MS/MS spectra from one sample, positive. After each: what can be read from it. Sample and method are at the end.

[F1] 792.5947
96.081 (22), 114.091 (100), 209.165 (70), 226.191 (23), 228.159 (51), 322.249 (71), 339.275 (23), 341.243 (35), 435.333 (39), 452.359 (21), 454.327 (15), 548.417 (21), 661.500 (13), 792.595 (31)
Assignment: Small ions: 114.091 C6H12NO+, 96.081 C6H10N+. Formula: undetermined. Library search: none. RT 2.4 min.

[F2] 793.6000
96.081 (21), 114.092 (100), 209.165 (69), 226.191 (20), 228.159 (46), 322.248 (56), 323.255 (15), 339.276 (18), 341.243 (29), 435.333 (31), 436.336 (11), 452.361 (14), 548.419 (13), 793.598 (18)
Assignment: Small ions: 114.092 C6H12NO+, 96.081 C6H10N+. Formula: undetermined. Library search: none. RT 2.4 min.

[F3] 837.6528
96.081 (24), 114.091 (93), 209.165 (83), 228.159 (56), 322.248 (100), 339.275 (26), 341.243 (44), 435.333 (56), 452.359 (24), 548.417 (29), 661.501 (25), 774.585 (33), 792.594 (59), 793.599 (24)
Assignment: Small ions: 114.091 C6H12NO+, 96.081 C6H10N+. Formula: undetermined. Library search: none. RT 2.4 min.

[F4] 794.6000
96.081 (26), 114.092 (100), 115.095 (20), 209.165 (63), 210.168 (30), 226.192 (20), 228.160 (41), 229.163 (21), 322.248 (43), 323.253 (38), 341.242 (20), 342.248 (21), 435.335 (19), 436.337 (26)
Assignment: Small ions: 114.092 C6H12NO+, 96.081 C6H10N+. Formula: undetermined. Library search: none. RT 2.4 min.

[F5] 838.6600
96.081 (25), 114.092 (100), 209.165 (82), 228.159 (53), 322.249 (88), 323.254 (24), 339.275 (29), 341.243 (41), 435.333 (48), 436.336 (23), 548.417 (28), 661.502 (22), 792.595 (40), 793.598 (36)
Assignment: Small ions: 114.092 C6H12NO+, 96.081 C6H10N+. Formula: undetermined. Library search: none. RT 2.4 min.

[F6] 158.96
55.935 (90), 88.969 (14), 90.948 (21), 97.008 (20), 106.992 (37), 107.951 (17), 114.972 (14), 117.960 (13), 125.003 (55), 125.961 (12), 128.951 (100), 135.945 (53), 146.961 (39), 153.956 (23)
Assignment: Reads as inorganic or metal-containing ion. RT 2.5 min.

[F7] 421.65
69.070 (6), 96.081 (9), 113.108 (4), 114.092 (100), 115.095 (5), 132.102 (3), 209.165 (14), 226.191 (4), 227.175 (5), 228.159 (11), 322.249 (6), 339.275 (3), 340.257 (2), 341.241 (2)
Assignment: Small ions: 114.092 C6H12NO+, 96.081 C6H10N+, 69.070 C5H9+. Formula: undetermined. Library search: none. RT 2.5 min.

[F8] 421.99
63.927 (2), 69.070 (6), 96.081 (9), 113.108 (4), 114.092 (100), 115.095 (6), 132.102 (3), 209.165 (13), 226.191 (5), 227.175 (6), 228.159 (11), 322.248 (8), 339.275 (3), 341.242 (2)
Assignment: Small ions: 114.092 C6H12NO+, 96.081 C6H10N+, 69.070 C5H9+. Formula: undetermined. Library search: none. RT 2.5 min.

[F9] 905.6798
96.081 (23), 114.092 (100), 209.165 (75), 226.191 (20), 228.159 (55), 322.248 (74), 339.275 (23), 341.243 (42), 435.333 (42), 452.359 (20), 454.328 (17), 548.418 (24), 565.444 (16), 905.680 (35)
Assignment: Small ions: 114.092 C6H12NO+, 96.081 C6H10N+. Formula: undetermined. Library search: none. RT 2.5 min.

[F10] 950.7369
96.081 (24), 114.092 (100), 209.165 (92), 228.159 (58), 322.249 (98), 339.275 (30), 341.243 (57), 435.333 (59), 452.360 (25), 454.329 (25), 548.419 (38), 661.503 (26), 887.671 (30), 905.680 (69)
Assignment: Small ions: 114.092 C6H12NO+, 96.081 C6H10N+. Formula: undetermined. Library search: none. RT 2.5 min.

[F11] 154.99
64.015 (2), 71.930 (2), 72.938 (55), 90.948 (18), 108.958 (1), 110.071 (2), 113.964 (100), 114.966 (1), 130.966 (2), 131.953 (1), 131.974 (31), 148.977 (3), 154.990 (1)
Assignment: Reads as inorganic or metal-containing ion. RT 2.6 min.

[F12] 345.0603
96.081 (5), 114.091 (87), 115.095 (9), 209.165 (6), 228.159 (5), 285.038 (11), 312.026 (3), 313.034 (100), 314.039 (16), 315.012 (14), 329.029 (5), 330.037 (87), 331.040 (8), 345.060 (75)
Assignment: Small ions: 114.091 C6H12NO+. Formula: undetermined. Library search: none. RT 2.7 min.

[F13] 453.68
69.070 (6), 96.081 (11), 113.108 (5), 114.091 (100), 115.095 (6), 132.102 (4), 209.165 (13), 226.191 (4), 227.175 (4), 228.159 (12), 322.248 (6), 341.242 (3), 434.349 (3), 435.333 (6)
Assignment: Small ions: 114.091 C6H12NO+, 96.081 C6H10N+, 69.070 C5H9+. Formula: undetermined. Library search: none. RT 2.7 min.

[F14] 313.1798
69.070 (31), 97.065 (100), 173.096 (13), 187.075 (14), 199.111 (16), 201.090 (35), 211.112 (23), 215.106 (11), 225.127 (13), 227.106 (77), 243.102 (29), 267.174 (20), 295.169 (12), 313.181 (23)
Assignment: Small ions: 97.065 C6H9O+, 69.070 C5H9+. Formula: undetermined. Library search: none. RT 2.8 min.

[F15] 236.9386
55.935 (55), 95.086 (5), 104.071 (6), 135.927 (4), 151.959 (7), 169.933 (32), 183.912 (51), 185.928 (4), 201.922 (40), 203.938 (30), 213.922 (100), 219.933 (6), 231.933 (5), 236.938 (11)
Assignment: Reads as inorganic or metal-containing ion. RT 2.8 min.

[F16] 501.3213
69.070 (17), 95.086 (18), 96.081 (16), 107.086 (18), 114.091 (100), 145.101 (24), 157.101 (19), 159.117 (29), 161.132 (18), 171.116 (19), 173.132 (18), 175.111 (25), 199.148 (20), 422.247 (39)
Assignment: Small ions: 173.132 C13H17+, 159.117 C12H15+, 157.101 C12H13+, 145.101 C11H13+, 114.091 C6H12NO+, 107.086 C8H11+, 96.081 C6H10N+, 95.086 C7H11+, 69.070 C5H9+. Formula: undetermined. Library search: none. RT 2.8 min.

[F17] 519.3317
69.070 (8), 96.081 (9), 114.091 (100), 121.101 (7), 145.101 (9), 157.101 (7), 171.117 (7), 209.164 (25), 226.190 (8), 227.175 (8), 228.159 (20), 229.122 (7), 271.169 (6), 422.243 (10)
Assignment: Small ions: 171.117 C13H15+, 157.101 C12H13+, 145.101 C11H13+, 114.091 C6H12NO+, 96.081 C6H10N+, 69.070 C5H9+. Formula: undetermined. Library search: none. RT 2.8 min.

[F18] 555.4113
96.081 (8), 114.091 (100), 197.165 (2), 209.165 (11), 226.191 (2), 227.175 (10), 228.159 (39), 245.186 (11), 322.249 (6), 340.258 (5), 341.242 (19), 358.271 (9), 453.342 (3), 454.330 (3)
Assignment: Small ions: 114.091 C6H12NO+, 96.081 C6H10N+. Formula: undetermined. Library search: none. RT 2.8 min.

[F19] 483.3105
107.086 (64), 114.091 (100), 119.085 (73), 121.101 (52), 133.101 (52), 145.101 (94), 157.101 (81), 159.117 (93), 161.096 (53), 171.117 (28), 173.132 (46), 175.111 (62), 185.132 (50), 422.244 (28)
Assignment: Small ions: 173.132 C13H17+, 171.117 C13H15+, 159.117 C12H15+, 157.101 C12H13+, 145.101 C11H13+, 119.085 C9H11+, 114.091 C6H12NO+, 107.086 C8H11+. Formula: undetermined. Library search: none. RT 2.8 min.

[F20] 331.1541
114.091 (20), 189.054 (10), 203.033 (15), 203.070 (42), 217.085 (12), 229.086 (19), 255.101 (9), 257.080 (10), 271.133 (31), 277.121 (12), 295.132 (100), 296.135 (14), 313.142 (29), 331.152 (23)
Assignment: Small ions: 114.091 C6H12NO+. Formula: undetermined. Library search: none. RT 2.9 min.

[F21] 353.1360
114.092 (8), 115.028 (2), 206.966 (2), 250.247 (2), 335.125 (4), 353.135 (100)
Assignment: Small ions: 114.092 C6H12NO+. Formula: undetermined. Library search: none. RT 2.9 min.

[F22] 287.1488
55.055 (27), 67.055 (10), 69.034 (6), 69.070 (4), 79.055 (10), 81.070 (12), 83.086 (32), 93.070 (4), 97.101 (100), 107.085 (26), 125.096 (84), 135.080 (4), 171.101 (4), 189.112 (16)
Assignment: Small ions: 125.096 C8H13O+, 107.085 C8H11+, 97.101 C7H13+, 83.086 C6H11+, 81.070 C6H9+, 79.055 C6H7+, 69.034 C4H5O+, 67.055 C5H7+, 55.055 C4H7+. Formula: undetermined. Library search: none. RT 2.9 min.

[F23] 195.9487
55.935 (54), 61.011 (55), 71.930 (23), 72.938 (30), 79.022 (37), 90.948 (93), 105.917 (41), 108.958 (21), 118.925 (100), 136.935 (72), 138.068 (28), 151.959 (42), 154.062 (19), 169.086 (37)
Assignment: Reads as inorganic or metal-containing ion. RT 2.9 min.

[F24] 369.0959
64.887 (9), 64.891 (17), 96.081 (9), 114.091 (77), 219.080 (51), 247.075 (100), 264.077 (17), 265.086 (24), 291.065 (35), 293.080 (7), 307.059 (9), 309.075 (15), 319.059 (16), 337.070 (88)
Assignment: Small ions: 114.091 C6H12NO+, 96.081 C6H10N+. Formula: undetermined. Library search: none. RT 2.9 min.

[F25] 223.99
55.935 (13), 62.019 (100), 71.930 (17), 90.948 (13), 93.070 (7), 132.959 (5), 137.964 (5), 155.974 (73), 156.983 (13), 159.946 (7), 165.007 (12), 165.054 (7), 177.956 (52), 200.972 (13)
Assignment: Reads as inorganic or metal-containing ion. RT 2.9 min.

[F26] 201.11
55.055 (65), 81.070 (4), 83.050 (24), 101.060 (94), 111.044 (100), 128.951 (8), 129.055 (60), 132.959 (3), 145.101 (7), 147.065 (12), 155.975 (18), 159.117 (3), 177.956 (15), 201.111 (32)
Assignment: The ion at 101.060 would be the monomer if this is a proton-bound dimer. Small ions: 129.055 C6H9O3+. Formula: undetermined. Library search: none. RT 3.0 min.

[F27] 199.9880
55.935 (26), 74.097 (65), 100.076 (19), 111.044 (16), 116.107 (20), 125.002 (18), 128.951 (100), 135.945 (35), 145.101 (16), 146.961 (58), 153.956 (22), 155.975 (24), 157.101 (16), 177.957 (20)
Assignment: Reads as iron adduct ion (FeC5H8N2O3+). RT 3.0 min.

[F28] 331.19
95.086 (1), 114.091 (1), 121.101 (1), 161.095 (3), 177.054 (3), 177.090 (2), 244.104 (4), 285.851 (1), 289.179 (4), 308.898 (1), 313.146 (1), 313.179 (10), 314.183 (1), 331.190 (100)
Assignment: Small ions: 114.091 C6H12NO+, 95.086 C7H11+. Formula: undetermined. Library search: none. RT 3.0 min.

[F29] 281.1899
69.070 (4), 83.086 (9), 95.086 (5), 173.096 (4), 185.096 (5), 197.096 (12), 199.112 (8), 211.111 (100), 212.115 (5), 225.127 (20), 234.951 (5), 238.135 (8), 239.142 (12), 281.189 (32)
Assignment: Small ions: 83.086 C6H11+. Formula: undetermined. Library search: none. RT 3.1 min.

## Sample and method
Organism: Euphorbiaceae
Acquired on: Q-Exactive Plus
Preparation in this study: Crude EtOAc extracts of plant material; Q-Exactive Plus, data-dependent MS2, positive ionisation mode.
Study design: A collection of crude ethyl acetate extracts from New Caledonian Euphorbiaceae plant species, profiled by untargeted LC-MS/MS for natural product discovery and molecular networking. Each run is a different plant sample, so there is no designed comparison between conditions.
Extract: ethyl acetate
Method: Q-Exactive Plus, ddMS2, positive mode
Material: plant crude extract
Setting: New Caledonia
Project: New Caledonian Euphorbiaceae part1
Keywords: euphorbiaceae, new-caledonia
